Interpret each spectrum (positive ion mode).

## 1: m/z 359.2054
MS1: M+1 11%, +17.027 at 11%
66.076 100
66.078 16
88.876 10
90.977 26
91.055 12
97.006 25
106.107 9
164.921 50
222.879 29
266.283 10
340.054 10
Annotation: Tentative composition C21H28NO4+. The selected precursor is its M+1 isotope peak. It comes off at 2072 s. Energy setting: 27.5.

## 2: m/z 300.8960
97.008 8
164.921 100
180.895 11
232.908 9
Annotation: Reads as inorganic or metal-containing ion. Estimated probability 0.80. The spectrum may be mixed. It comes off at 2069 s. Energy setting: 27.5.

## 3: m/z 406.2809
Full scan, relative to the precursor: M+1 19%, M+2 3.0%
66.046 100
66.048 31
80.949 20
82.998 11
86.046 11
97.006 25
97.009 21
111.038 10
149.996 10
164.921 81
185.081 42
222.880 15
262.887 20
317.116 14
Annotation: Tentative composition C20H40NO7+. This spectrum alone may not be enough to confirm it. Some main peaks are unassigned, so the spectrum may be mixed. It comes off at 2072 s. Energy setting: 27.5.

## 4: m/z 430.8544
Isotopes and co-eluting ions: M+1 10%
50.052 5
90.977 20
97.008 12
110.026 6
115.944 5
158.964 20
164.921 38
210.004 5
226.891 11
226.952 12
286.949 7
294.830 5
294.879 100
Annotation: Reads as inorganic or metal-containing ion. Estimated probability 0.80. It comes off at 2072 s. Energy setting: 27.5.

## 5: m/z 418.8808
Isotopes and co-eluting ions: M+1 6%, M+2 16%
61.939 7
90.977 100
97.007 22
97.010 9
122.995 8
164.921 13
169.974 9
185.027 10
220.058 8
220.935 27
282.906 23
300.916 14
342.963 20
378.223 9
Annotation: Reads as inorganic or metal-containing ion. Estimated probability 0.80. It comes off at 2069 s. Energy setting: 27.5.

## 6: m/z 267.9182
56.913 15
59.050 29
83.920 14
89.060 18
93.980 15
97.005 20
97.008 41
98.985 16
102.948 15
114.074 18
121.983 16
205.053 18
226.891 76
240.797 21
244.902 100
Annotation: Reads as inorganic or metal-containing ion. A better scan would help confirm this. Estimated probability 0.78. The spectrum may be mixed. It comes off at 2068 s. Energy setting: 27.5.

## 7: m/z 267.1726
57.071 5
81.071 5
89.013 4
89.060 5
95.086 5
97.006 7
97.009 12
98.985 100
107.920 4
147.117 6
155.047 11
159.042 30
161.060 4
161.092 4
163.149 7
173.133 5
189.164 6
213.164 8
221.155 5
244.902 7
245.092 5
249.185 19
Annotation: Fragments: 155.047 C4H12O4P+, 98.985 H4O4P+, 97.006 CH6O3P+. Tentatively Tributyl phosphate, CCCCOP(=O)(OCCCC)OCCCC (C12H27O4P, [M+H]+). Likely class: Organic phosphoric acids and derivatives. Estimated probability 0.57. The spectrum may be mixed. It comes off at 2070 s. Energy setting: 27.5.
Structure candidates for C12H27O4P [M+H]+, most likely first: Tributyl phosphate, CCCCOP(=O)(OCCCC)OCCCC 0.57; Triisobutyl phosphate, CC(C)COP(=O)(OCC(C)C)OCC(C)C 0.05; not listed 0.38

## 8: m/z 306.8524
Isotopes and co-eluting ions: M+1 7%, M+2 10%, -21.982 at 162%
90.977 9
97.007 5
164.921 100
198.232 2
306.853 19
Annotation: Reads as inorganic or metal-containing ion. Estimated probability 0.80. It comes off at 2068 s. Energy setting: 27.5.

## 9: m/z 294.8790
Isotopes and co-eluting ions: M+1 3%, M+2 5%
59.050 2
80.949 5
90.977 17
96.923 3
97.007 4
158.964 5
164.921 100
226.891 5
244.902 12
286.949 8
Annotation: Reads as inorganic or metal-containing ion. Estimated probability 0.80. It comes off at 2072 s. Energy setting: 27.5.

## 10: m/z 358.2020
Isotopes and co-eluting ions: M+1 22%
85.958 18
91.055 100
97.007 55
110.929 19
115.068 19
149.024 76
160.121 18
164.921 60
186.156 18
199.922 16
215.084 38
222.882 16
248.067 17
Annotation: Tentative composition C21H28NO4+. A better scan would help confirm this. Some main peaks are unassigned, so the spectrum may be mixed. It comes off at 2071 s. Energy setting: 27.5.

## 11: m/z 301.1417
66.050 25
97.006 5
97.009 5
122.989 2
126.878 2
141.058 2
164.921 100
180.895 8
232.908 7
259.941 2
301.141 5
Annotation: The ion is C16H22NaO4+. This ion alone may not settle the call. Some main peaks are unassigned, so the spectrum may be mixed. The spectrum may be mixed. It comes off at 2069 s. Energy setting: 27.5.

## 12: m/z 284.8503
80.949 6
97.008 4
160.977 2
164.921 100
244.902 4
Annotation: Reads as inorganic or metal-containing ion. Estimated probability 0.80. The spectrum may be mixed. It comes off at 2070 s. Energy setting: 27.5.

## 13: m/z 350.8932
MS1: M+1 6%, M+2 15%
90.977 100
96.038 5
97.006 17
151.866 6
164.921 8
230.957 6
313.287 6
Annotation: Reads as inorganic or metal-containing ion. Estimated probability 0.80. It comes off at 2072 s. Energy setting: 27.5.

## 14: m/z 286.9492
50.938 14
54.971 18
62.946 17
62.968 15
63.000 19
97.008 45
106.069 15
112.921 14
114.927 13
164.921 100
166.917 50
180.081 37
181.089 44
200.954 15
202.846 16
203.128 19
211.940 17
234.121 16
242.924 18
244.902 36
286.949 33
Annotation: Reads as inorganic or metal-containing ion. Estimated probability 0.65. The spectrum may be mixed. It comes off at 2072 s. Energy setting: 27.5.

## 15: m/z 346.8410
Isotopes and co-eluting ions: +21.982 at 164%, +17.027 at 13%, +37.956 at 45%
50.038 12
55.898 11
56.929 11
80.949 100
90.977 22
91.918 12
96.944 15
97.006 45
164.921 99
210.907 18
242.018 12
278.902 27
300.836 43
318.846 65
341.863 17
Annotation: Reads as inorganic or metal-containing ion. Estimated probability 0.80. It comes off at 2073 s. Energy setting: 27.5.

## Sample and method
Source: Homo sapiens
Mass spectrometer: Thermo Q Exactive Orbitrap
Sample metadata: strain: TERT-hWA; method: hexane phase; reversed phase C18; positive mode; material: Adipocyte spheroids; treatment: adipogenic differentiation cocktail; time: day 6; extract: hexane phase
Project: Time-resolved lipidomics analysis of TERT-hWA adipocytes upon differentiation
